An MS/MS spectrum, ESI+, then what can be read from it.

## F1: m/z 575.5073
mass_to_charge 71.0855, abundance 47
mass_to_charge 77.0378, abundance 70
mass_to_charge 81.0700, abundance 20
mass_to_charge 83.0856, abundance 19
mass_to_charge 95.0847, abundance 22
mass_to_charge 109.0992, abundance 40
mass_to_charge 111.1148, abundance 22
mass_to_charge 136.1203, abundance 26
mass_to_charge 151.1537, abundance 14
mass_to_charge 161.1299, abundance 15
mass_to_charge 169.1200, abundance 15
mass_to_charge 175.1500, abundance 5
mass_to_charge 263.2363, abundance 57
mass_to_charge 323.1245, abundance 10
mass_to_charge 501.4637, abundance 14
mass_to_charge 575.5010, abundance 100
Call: Best ion formula, uncertain: C37H67O4+. Observed at 6.7 min.
Peak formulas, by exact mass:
71.0855 C5H11+
77.0378 C6H5+
81.0700 C6H9+
83.0856 C6H11+
95.0847 C7H11+
263.2363 C18H31O+
501.4637 C34H61O2+ loss of C3H6O2
575.5010 precursor

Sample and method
Acquired on: 6560 Q-TOF LC/MS
Study design: Untargeted LC-HRMS lipidomics platform applied to zebrafish liver tissue.
Run type: pooled QC
Project: Lipidomics of zebrafish liver tissues
Tags: lipidomics
